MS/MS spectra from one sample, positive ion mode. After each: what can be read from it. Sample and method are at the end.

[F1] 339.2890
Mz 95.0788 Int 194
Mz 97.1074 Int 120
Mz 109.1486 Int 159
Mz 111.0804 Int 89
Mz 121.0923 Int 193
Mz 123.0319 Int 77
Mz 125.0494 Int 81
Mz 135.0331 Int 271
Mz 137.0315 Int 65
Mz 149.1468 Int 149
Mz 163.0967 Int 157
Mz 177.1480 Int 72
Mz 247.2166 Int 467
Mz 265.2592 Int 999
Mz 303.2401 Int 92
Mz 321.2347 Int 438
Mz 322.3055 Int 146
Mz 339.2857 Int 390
Composition C21H39O3+; not identified further. This scan alone may not settle the call. Much of the strong signal is not assigned to this ion. Elutes at 38.3 min.

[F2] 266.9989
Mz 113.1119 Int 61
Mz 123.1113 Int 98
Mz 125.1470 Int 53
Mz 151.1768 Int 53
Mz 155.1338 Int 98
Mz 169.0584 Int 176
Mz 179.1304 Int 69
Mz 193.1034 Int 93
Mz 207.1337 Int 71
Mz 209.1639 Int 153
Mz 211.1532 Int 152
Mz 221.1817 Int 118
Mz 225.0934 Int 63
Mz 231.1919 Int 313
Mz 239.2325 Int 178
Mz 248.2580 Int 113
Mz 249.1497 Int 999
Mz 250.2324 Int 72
Reads as inorganic or metal-containing ion. This scan alone may not settle the call. (p = 0.77). Elutes at 39.0 min.

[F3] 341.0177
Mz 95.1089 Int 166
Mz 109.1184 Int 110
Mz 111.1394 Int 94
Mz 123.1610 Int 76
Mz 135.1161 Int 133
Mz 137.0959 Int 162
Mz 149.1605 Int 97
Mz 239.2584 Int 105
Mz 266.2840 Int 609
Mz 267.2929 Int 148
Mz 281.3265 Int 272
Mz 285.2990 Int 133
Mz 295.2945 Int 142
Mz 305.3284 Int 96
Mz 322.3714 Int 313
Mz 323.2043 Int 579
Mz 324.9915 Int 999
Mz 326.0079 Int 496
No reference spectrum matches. No formula scored well. Low-mass fragments fit 137.0959 C9H13O+, 135.1161 C10H15+. Elutes at 39.0 min.

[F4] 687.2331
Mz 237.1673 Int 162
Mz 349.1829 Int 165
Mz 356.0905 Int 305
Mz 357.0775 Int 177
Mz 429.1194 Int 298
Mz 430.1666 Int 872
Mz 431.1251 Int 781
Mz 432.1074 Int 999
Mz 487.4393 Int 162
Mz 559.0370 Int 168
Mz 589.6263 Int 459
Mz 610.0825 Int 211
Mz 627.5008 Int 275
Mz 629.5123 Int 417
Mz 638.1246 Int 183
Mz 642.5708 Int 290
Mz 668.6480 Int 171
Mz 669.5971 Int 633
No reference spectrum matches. Ranked ion formulas (unconfirmed): C35H38F3N2O7S+ 0.28. Elutes at 39.0 min.

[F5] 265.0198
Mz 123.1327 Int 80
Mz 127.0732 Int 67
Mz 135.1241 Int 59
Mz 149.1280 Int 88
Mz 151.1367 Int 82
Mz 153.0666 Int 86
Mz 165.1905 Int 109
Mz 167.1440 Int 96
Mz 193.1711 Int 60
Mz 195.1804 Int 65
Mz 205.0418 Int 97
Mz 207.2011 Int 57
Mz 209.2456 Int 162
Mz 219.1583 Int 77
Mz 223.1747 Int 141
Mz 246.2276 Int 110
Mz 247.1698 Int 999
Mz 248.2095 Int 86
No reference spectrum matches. No formula scored well. Elutes at 39.2 min.

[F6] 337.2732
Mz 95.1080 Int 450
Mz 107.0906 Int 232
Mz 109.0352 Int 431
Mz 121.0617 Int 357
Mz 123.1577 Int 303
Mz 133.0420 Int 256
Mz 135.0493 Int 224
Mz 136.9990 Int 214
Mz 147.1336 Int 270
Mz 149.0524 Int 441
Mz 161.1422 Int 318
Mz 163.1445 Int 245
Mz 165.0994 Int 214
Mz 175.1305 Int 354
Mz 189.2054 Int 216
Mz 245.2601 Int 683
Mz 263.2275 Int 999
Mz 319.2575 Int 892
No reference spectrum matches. No formula scored well. Elutes at 39.4 min.

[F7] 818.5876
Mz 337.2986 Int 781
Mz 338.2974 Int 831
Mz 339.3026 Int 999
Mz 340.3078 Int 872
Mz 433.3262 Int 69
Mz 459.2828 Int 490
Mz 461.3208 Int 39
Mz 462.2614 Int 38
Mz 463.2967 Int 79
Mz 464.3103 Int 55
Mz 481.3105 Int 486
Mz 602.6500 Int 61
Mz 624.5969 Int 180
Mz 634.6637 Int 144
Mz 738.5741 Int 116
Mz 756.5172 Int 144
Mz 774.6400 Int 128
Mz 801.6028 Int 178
Composition C44H85NO10P+; not identified further. This scan alone may not settle the call. Elutes at 39.4 min.

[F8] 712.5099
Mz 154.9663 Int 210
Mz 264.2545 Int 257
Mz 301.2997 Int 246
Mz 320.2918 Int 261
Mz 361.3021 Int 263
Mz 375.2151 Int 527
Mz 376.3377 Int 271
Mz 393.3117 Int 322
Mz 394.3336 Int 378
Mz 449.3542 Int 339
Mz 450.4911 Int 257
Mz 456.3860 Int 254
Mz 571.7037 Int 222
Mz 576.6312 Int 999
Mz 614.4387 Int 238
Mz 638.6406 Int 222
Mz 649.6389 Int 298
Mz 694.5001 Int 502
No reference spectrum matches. No formula scored well. Losses from the precursor: H2O to 694.5001. Elutes at 39.5 min.

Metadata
Source: Mus musculus
MS platform: LTQ Orbitrap Velos Pro
Time: 7 days
Method: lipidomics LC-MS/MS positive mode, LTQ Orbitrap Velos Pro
Material: lung
Project: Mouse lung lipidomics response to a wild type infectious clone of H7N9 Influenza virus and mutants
Keywords: omics, lipidomics, H7N9
Accession: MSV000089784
